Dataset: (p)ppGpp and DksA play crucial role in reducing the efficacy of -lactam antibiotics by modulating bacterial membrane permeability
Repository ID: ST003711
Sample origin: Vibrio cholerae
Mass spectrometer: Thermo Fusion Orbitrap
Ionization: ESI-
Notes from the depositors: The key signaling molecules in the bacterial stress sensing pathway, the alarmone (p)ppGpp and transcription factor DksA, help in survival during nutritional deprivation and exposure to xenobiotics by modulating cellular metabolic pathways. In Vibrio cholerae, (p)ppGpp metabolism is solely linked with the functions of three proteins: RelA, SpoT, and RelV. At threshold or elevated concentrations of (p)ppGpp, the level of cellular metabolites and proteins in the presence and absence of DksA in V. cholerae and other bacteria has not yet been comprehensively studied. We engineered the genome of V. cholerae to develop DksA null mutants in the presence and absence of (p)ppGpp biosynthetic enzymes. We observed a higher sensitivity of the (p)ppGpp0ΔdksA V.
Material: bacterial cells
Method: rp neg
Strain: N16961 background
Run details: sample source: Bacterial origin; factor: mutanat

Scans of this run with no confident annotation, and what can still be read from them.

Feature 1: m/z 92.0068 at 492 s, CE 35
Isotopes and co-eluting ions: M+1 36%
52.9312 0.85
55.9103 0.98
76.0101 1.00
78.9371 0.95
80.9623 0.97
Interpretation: Reads as inorganic or metal-containing ion. Confidence 0.65.

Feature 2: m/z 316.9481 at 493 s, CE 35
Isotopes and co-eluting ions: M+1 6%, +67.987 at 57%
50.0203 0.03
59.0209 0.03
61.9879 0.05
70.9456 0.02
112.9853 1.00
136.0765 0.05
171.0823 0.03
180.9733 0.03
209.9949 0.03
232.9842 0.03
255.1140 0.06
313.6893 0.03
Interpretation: Reads as inorganic or metal-containing ion. Confidence 0.80.

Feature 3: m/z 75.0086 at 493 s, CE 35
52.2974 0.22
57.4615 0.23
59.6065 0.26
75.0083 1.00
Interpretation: Ion formula probably C2H3O3-. This scan alone may not settle the call.

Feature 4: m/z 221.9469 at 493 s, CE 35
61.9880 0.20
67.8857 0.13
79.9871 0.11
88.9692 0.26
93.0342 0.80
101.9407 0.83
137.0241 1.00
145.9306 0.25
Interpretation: Reads as metal adduct ion. Confidence 0.56. The spectrum may be mixed.

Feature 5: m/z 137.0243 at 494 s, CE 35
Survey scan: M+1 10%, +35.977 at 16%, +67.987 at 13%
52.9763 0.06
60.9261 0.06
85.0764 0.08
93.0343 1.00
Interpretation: Ion C7H5O3-, likely [M-H]- of C7H6O3; structure open. Confidence 0.77.
Annotated peaks: 93.0343 C6H5O- (loss of CO2)
Ranked candidates for C7H6O3 [M-H]-: Salicylic acid, O=C(O)c1ccccc1O, p=0.27; something else, p=0.73

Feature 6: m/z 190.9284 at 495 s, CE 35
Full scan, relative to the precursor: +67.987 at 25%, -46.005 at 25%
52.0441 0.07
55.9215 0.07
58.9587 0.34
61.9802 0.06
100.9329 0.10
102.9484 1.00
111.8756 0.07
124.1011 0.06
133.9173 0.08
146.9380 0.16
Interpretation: Reads as inorganic or metal-containing ion. Confidence 0.80.

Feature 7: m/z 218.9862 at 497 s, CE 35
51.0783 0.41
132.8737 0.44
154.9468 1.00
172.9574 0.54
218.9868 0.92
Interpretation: Reads as inorganic or metal-containing ion. Confidence 0.65.

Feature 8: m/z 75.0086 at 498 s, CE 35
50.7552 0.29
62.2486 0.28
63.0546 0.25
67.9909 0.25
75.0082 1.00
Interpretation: Ion formula probably C2H3O3-. This scan alone may not settle the call. Some main peaks are unassigned, so the spectrum may be mixed.

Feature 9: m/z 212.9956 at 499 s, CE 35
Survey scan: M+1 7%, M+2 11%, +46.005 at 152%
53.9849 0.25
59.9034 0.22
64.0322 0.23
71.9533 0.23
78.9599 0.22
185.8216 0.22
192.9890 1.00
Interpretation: Reads as inorganic or metal-containing ion. Confidence 0.65.

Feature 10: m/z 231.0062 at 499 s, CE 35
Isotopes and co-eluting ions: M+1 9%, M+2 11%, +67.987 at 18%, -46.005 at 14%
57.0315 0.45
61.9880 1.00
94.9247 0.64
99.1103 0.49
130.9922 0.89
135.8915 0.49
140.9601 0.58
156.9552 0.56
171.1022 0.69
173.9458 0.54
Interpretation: Reads as inorganic or metal-containing ion. This scan alone may not settle the call. Confidence 0.78.

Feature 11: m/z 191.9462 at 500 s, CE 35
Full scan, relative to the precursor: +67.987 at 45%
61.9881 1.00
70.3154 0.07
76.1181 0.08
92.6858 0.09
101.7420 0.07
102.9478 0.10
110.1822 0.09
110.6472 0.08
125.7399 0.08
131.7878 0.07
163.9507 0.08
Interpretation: Reads as inorganic or metal-containing ion. This scan alone may not settle the call. Confidence 0.78.

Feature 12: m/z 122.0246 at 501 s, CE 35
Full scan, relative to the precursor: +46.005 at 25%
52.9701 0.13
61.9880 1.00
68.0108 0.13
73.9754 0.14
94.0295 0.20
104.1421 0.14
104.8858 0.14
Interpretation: Ion formula probably C6H4NO2-. This scan alone may not settle the call. Some main peaks are unassigned, so the spectrum may be mixed.

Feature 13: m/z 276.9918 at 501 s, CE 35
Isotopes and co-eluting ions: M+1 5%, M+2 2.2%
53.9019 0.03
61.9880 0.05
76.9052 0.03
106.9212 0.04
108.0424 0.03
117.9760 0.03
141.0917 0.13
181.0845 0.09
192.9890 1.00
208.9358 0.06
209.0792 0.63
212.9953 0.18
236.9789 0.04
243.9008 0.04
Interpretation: Ion C6H4F6NaO4-, likely [M-H+HCOONa]- of C5H4F6O2; structure open. This ion alone may not settle the call. Confidence 0.87.
Annotated peaks: 212.9953 C5H3F5NaO2- (loss of CHFO2); 192.9890 C5H2F4NaO2- (loss of CH2F2O2)

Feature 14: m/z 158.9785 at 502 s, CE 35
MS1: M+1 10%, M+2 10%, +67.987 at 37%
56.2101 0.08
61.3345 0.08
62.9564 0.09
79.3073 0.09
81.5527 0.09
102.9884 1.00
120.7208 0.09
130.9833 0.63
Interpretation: Reads as magnesium adduct ion (MgC3H3O6-). This scan alone may not settle the call. Confidence 0.84.

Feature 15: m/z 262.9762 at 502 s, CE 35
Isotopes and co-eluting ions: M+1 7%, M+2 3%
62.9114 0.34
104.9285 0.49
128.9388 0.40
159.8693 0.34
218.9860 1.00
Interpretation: Reads as inorganic or metal-containing ion. Confidence 0.65.
